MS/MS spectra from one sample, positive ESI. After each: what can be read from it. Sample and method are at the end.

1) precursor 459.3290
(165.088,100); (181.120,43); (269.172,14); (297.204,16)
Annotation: Formula candidates: C23H48NaO7+ (score 0.31, explains 96%). tR 5.0 min.

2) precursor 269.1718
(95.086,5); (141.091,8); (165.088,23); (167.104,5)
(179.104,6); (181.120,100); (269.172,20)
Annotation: Unknown. tR 5.0 min.

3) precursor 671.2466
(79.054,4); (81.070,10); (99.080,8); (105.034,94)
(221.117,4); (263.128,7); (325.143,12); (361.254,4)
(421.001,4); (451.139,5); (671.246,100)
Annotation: Formula candidates: C36H40NaO11+ (score 0.37, explains 90%); C38H39O11+ (score 0.12, explains 90%). By mass alone: 81.070 C6H9+. tR 5.7 min.

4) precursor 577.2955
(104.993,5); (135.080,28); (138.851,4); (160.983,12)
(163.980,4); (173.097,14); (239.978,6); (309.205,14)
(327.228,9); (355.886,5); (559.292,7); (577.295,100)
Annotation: Formula candidates: C26H45N2O12+ (score 0.09, explains 73%). tR 5.5 min.

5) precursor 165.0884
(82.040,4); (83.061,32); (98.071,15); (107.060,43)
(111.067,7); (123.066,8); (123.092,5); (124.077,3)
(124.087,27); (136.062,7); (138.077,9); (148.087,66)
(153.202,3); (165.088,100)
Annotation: Ion formula probably C6H9N6+. tR 5.8 min.

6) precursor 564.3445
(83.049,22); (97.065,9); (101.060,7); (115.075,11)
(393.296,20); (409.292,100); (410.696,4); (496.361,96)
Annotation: By mass alone: 101.060 C5H9O2+, 97.065 C6H9O+, 83.049 C5H7O+. tR 5.3 min.

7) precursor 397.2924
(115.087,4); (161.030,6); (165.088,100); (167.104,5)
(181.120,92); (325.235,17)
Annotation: Unknown. tR 5.9 min.

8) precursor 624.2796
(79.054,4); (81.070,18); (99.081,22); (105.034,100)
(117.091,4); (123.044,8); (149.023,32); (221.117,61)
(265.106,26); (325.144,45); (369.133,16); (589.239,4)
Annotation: Formula candidates: C27H47NO13P+ (score 0.54, explains 92%); C34H42NO10+ (score 0.27, explains 89%). Assuming C27H47NO13P+: assigned ions: 589.239 C27H42O12P+, 369.133 C14H26O9P+, 325.144 C20H21O4+, 265.106 C14H17O5+, 221.117 C13H17O3+, 149.023 C8H5O3+, 123.044 C7H7O2+, 117.091 C6H13O2+, 105.034 C7H5O+, 99.081 C6H11O+, 81.070 C6H9+, 79.054 C6H7+. tR 5.1 min.

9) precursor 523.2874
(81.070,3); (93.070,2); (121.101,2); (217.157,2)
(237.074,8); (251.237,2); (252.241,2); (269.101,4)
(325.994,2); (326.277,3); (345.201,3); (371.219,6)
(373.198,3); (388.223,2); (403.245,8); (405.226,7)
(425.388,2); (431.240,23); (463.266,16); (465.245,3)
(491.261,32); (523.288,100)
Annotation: Ion formula probably C26H44NaO9+. tR 5.1 min.
Peak assignments: 523.288 precursor | 491.261 C25H40NaO8+ (loss of CH4O) | 465.245 C23H38NaO8+ (loss of C3H6O) | 463.266 C24H40NaO7+ (loss of C2H4O2) | 431.240 C23H36NaO6+ (loss of C3H8O3) | 403.245 C22H36NaO5+ | 373.198 C20H30NaO5+ | 371.219 C21H32NaO4+ | 251.237 C17H31O+ | 237.074 C10H14NaO5+ | 217.157 C13H22NaO+ | 121.101 C9H13+ | 93.070 C7H9+ | 81.070 C6H9+

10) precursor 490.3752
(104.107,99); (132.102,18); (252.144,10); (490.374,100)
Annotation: [M+H]+ of C26H51NO7; probably LDGCC 16:0, CCCCCCCCCCCCCCCC(=O)OCC(O)COC(OCC[N+](C)(C)C)C(=O)[O-] or a near isomer. tR 5.1 min.
Peak assignments: 490.374 precursor | 252.144 C10H22NO6+ | 132.102 C6H14NO2+ | 104.107 C5H14NO+
Candidates for C26H51NO7 [M+H]+, with the chance of each: 36% LDGCC 16:0, CCCCCCCCCCCCCCCC(=O)OCC(O)COC(OCC[N+](C)(C)C)C(=O)[O-] | 64% none of these

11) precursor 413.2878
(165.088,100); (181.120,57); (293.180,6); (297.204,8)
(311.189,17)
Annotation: No confident match or formula. tR 5.8 min.

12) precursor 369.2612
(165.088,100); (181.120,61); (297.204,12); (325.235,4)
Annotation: No annotation. tR 5.1 min.

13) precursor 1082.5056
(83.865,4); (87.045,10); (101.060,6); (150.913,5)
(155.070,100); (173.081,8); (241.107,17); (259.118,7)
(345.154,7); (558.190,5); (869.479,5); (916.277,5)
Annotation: Ion formula probably C49H80NO25+. tR 5.4 min.
Peak assignments: 345.154 C16H25O8+ | 259.118 C12H19O6+ | 241.107 C12H17O5+ | 173.081 C8H13O4+ | 155.070 C8H11O3+ | 101.060 C5H9O2+ | 87.045 C4H7O2+

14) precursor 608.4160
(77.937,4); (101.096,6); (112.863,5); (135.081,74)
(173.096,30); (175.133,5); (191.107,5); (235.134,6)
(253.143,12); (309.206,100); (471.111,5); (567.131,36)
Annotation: Ion formula probably C34H58NO8+. tR 5.6 min.
Peak assignments: 309.206 C18H29O4+ | 253.143 C14H21O4+ | 235.134 C14H19O3+ | 191.107 C12H15O2+ | 175.133 C9H19O3+ | 173.096 C12H13O+ | 135.081 C9H11O+ | 101.096 C6H13O+

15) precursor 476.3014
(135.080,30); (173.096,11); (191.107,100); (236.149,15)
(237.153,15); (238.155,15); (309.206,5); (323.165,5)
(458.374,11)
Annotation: Likely CCCCOCCOCC(O)COc1ccc(C(C)(C)c2ccc(OCC3CO3)cc2)cc1 (C27H38O6, [M+NH4]+). Class: Benzene and substituted derivatives. tR 5.2 min.
Peak assignments: 309.206 C18H29O4+ from *C(C)(C)c1ccc(OCC(O)COCCOCCCC)cc1 | 236.149 C10H22NO5+ | 191.107 C12H15O2+ from *C(C)(C)c1ccc(OCC2CO2)cc1 | 173.096 C12H13O+ | 135.080 C9H11O+
Candidates for C27H38O6 [M+NH4]+, with the chance of each: 75% CCCCOCCOCC(O)COc1ccc(C(C)(C)c2ccc(OCC3CO3)cc2)cc1 | 25% none of these

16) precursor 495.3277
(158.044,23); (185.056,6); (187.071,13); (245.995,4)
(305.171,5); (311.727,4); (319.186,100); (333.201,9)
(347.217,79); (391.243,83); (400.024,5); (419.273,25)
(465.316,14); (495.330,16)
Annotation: Formula candidates: C23H47N2O9+ (score 0.41, explains 74%). Precursor loses CH2O to 465.316. tR 5.8 min.

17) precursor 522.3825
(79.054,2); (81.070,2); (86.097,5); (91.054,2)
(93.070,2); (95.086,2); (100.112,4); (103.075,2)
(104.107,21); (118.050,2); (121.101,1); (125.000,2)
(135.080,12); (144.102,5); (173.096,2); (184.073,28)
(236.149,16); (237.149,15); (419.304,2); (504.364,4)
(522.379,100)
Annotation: Formula candidates: C27H56NO6S+ (score 0.39, explains 89%). By mass alone: 144.102 C7H14NO2+, 118.050 C4H8NO3+, 104.107 C5H14NO+, 103.075 C5H11O2+, 100.112 C6H14N+, 95.086 C7H11+, 93.070 C7H9+, 91.054 C7H7+, 86.097 C5H12N+, 81.070 C6H9+, 79.054 C6H7+. Commonly read as 104.107 (choline), though other structures fit. tR 5.0 min.

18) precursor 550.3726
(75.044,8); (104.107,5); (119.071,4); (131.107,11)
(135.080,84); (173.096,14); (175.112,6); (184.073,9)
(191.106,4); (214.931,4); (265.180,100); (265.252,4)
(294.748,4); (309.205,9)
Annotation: Tentatively CCCCOCCOCC(O)COc1ccc(C(C)(C)c2ccc(OCC(O)COCCCC)cc2)cc1 (C31H48O7, [M+NH4]+). Class: Benzene and substituted derivatives. tR 5.7 min.
Peak assignments: 309.205 C18H29O4+ | 265.252 C18H33O+ | 265.180 C16H25O3+ | 191.106 C12H15O2+ | 175.112 C12H15O+ | 173.096 C12H13O+ | 135.080 C9H11O+ | 131.107 C7H15O2+ | 119.071 C5H11O3+ | 75.044 C3H7O2+
Candidates for C31H48O7 [M+NH4]+, with the chance of each: 63% CCCCOCCOCC(O)COc1ccc(C(C)(C)c2ccc(OCC(O)COCCCC)cc2)cc1 | 3% CC(C)COCCOCC(O)COc1ccc(C(C)(C)c2ccc(OCC(O)COCC(C)C)cc2)cc1 (in silico) | 34% none of these

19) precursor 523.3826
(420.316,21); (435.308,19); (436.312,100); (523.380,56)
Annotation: Ion formula probably C28H53NNaO6+. What was isolated is the M+1 isotope of that ion. tR 5.3 min.

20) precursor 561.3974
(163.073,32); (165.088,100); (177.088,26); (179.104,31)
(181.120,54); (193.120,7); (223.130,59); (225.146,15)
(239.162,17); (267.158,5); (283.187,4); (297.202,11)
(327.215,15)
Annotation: Formula candidates: C28H58NaO9+ (score 0.11, explains 86%). tR 5.8 min.

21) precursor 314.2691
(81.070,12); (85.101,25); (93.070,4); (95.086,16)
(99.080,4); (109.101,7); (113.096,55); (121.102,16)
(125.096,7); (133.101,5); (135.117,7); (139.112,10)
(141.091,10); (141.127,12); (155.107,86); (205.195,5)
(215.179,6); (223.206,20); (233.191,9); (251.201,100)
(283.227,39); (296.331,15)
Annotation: A weak lead: FA 16:2;O ethyl ester, C18H32O3, [M+NH4]+. tR 5.9 min.
Peak assignments: 283.227 C17H31O3+ (loss of CH5N) | 251.201 C16H27O2+ (loss of C2H9NO) | 233.191 C16H25O+ (loss of C2H11NO2) | 223.206 C15H27O+ (loss of C3H9NO2) | 215.179 C16H23+ (loss of C2H13NO3) | 205.195 C15H25+ | 155.107 C9H15O2+ | 141.127 C9H17O+ | 141.091 C8H13O2+ | 139.112 C9H15O+ | 135.117 C10H15+ | 133.101 C10H13+ | 125.096 C8H13O+ | 121.102 C9H13+ | 113.096 C7H13O+ | 109.101 C8H13+ | 99.080 C6H11O+ | 95.086 C7H11+ | 93.070 C7H9+ | 85.101 C6H13+ | 81.070 C6H9+

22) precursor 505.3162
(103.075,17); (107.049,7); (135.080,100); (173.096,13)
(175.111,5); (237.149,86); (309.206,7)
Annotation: Ion formula probably C29H45O7+. tR 5.0 min.
Peak assignments: 309.206 C18H29O4+ | 237.149 C14H21O3+ | 175.111 C12H15O+ | 173.096 C12H13O+ | 135.080 C9H11O+ | 107.049 C7H7O+ | 103.075 C5H11O2+
Candidates for C29H44O7 [M+H]+, with the chance of each: 34% CCCCOCCOCC(O)COc1ccc(C(C)(C)c2ccc(OCC(COC)OC)cc2)cc1 | 5% CCC(C)COc1ccc(C(C)(C)c2ccc(OCC(O)COCCOCCOCCO)cc2)cc1 | 61% none of these

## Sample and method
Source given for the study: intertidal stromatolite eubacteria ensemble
Acquired on: Q Exactive
Preparation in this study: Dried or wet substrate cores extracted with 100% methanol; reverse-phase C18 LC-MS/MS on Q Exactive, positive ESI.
Extract: methanol (100%)
Core depth: top
Material: stromatolite substrate core
Method: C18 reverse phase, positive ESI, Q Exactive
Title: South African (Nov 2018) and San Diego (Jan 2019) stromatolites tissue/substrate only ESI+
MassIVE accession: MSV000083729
